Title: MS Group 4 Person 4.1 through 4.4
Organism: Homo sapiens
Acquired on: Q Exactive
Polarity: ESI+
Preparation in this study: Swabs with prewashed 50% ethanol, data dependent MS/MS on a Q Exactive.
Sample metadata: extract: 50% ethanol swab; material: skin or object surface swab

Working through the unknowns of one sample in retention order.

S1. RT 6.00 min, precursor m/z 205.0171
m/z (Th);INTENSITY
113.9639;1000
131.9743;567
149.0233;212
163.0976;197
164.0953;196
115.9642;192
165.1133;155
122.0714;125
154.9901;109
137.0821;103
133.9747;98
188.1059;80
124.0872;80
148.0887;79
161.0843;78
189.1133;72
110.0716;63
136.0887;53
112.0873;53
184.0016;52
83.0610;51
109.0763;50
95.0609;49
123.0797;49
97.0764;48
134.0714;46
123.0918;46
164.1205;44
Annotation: Probably not a sample metabolite as such: iron adduct ion, FeC7H9N4+.

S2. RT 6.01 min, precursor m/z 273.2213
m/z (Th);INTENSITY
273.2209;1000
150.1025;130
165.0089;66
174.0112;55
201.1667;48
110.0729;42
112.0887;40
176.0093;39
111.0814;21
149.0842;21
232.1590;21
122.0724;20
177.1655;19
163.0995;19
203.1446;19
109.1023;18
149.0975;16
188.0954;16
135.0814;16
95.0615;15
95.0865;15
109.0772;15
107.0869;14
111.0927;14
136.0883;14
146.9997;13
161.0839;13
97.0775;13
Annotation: Composition C19H29O+; not identified further. A better scan would help confirm this.

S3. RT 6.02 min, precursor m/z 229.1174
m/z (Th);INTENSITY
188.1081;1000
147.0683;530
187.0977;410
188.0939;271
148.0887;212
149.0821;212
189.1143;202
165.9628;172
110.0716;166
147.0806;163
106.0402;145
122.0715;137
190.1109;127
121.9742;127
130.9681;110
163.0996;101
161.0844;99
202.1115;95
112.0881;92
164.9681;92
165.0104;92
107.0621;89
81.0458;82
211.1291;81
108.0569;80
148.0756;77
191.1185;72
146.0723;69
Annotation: Low-mass fragments fit 122.0715 C6H8N3+, 110.0716 C5H8N3+, 106.0402 C5H4N3+. Often a marker: 110.0716 (histidine immonium); isomers are possible.

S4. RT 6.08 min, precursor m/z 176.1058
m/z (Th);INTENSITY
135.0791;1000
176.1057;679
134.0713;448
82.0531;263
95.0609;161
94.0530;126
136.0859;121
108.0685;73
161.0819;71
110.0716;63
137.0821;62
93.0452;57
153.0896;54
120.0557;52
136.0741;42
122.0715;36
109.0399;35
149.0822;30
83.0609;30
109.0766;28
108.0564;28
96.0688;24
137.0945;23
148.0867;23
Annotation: Low-mass fragments fit 134.0713 C7H8N3+, 120.0557 C6H6N3+, 110.0716 C5H8N3+.

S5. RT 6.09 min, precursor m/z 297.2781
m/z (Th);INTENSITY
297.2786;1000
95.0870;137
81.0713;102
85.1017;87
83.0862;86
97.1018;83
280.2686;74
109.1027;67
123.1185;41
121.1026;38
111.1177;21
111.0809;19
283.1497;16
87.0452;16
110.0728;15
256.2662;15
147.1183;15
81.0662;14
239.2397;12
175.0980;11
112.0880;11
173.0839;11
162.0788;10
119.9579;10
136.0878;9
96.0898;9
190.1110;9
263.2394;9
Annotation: C19H37O2+; most likely C19H36O2 as [M+H]+. No structure assigned.

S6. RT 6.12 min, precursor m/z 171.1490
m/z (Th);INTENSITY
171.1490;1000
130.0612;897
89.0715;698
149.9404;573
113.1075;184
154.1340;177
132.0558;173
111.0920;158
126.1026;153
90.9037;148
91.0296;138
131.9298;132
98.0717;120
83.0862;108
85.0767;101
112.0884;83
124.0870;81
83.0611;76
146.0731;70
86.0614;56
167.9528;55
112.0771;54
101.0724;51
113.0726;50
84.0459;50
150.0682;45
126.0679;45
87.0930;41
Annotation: Tentative composition C9H19N2O+. The call may need more than this one scan.

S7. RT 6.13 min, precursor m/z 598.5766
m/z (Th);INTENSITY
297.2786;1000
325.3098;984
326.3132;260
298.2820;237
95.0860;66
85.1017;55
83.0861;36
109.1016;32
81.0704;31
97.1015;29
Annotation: C37H76NO4+; most likely C37H72O4 as [M+NH4]+. No structure assigned. Likely class: Fatty Acyls.
Ranked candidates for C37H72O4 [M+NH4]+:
- 2-hexadecanoyloxypropyl octadecanoate, CCCCCCCCCCCCCCCCCC(=O)OCC(C)OC(=O)CCCCCCCCCCCCCCC: 23%
- 1-hexadecanoyloxypropan-2-yl octadecanoate, CCCCCCCCCCCCCCCCCC(=O)OC(C)COC(=O)CCCCCCCCCCCCCCC: 17%
- 3-hexadecanoyloxypropyl octadecanoate, CCCCCCCCCCCCCCCCCC(=O)OCCCOC(=O)CCCCCCCCCCCCCCC: 3%
- not listed: 57%

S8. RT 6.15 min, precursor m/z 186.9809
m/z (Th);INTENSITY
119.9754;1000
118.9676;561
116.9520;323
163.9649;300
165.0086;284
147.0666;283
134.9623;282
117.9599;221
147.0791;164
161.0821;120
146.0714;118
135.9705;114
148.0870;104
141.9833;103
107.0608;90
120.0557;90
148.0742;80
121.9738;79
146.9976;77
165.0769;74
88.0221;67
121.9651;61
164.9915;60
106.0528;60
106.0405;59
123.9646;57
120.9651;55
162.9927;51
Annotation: Likely inorganic or metal-containing ion.
